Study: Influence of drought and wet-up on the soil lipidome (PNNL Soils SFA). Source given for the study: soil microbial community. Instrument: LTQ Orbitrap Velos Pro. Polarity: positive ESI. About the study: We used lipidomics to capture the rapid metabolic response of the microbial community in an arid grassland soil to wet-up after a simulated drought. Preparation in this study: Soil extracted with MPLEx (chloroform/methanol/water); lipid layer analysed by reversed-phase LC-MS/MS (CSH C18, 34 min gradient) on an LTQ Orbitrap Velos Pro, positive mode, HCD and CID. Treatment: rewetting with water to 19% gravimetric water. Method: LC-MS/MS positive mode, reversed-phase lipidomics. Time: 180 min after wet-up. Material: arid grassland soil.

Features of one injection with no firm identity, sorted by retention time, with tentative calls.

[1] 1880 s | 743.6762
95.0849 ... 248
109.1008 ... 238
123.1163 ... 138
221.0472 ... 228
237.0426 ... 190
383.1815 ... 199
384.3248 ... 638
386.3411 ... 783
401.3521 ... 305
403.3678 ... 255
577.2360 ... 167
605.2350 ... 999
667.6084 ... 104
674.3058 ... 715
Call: Fragments with one fitting formula: 123.1163 C9H15+, 109.1008 C8H13+, 95.0849 C7H11+.

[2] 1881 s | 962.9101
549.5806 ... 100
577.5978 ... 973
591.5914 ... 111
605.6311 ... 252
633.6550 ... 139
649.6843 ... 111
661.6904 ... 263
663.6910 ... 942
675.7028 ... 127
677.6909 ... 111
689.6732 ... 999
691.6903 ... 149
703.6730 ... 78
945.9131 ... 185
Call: Tentative composition C61H120NO6+. This scan alone may not settle the call.

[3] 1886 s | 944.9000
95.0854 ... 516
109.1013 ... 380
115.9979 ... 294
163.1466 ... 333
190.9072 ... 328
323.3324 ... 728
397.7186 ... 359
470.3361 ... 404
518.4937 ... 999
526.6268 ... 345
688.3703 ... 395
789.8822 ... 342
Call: Tentative composition C61H118NO5+. This scan alone may not settle the call.

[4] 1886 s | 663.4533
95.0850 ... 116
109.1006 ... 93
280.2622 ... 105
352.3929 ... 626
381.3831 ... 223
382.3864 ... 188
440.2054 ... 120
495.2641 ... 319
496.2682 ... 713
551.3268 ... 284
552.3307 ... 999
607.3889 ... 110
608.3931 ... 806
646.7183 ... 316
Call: Ion formula C42H64O4P+; adduct and structure open. Some main peaks are unassigned, so the spectrum may be mixed.

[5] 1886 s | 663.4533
551.3931 ... 44
552.3719 ... 163 [C35H53O3P+•]
607.4828 ... 216
608.4146 ... 999
609.0704 ... 40
645.7186 ... 74
646.6940 ... 166
Call: [M+H]+ of C42H63O4P, probably Tris(2,4-di-tert-butylphenyl)phosphate, CC(C)(C)c1ccc(OP(=O)(Oc2ccc(C(C)(C)C)cc2C(C)(C)C)Oc2ccc(C(C)(C)C)cc2C(C)(C)C)c(C(C)(C)C)c1. This scan alone may not settle the call. (p = 0.77).
Ranked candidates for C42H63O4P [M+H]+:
  Tris(2,4-di-tert-butylphenyl)phosphate, CC(C)(C)c1ccc(OP(=O)(Oc2ccc(C(C)(C)C)cc2C(C)(C)C)Oc2ccc(C(C)(C)C)cc2C(C)(C)C)c(C(C)(C)C)c1 77%
  something else 23%

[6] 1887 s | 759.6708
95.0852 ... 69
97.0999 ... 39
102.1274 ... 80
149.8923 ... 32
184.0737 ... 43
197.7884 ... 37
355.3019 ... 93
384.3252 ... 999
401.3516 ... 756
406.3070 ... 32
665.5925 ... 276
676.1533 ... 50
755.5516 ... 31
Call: Fragments with one fitting formula: 102.1274 C6H16N+, 95.0852 C7H11+.

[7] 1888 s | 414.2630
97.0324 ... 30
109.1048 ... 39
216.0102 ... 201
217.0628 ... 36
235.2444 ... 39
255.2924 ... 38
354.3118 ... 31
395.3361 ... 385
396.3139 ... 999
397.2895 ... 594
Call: Ion formula C25H36NO4+; adduct and structure open. This scan alone may not settle the call. Some main peaks are unassigned, so the spectrum may be mixed.

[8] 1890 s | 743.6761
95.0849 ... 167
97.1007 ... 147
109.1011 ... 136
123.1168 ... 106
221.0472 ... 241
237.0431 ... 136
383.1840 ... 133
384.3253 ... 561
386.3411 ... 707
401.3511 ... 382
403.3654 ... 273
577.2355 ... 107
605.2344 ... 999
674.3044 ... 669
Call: Fragments with one fitting formula: 123.1168 C9H15+, 109.1011 C8H13+, 97.1007 C7H13+, 95.0849 C7H11+.
